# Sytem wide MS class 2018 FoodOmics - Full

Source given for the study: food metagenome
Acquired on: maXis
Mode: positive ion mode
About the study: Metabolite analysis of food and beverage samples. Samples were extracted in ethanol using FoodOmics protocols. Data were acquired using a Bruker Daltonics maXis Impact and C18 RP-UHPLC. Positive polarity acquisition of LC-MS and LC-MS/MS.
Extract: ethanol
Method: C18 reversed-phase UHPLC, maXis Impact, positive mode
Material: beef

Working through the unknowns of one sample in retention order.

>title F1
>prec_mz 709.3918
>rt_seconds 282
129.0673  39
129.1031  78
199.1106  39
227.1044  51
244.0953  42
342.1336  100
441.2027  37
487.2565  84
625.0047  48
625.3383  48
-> Unknown.

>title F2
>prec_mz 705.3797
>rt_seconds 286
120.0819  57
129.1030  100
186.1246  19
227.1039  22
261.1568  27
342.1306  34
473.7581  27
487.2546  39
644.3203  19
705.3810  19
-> Candidate ion formulas, none certain: C33H57N2O14+ 0.08.

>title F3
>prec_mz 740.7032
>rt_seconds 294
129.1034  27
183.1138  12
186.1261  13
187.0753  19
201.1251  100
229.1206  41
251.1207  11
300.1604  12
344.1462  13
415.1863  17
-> Candidate ion formulas, none certain: C48H90N3O2+ 0.52. Assuming C48H90N3O2+: fragments: 187.0753 C12H11O2+, 186.1261 C13H16N+, 183.1138 C9H15N2O2+.

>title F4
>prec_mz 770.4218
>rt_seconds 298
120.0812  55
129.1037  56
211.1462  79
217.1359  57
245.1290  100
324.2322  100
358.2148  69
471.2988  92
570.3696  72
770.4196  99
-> No confident match or formula.

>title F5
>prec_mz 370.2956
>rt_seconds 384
85.0294  100 C4H5O2+
121.1016  6 C9H13+
135.1148  5
144.1001  14
191.1795  5 C14H23+
265.1471  6
283.1583  14
301.1709  16
311.2233  16 C18H31O4+ (C3H9N lost)
370.2973  58 C21H40NO4+ (precursor)
-> Tentatively the lipid CAR 14:1 (C21H40NO4, [M]+). (p = 0.56)

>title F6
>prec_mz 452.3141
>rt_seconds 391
86.0975  12 C5H12N+
104.1071  24 C5H14NO+
125.0000  30 C2H6O4P+
181.0259  20 C5H10O5P+
184.0737  56 C5H15NO4P+
240.0978  13 C8H19NO5P+
280.2596  10
311.2602  100 C19H35O3+
312.2619  25
452.3156  53 C22H47NO6P+ (precursor)
-> Tentatively the lipid LPC O-14:1 (C22H46NO6P, [M+H]+). (p = 0.59)

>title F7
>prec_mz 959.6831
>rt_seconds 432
104.1069  11 C5H14NO+
240.1010  3
443.2532  4
480.3459  100
481.3475  25
482.3591  11
502.3266  10
503.3295  3
959.6787  7 C48H101N2O12P2+ (precursor)
-> Tentative composition C48H101N2O12P2+. (p = 0.63)

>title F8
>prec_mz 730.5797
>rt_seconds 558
104.1095  5
184.0746  100
185.0782  12
339.2903  25 C21H39O3+
340.2923  9
-> Tentative composition C41H81NO7P+.
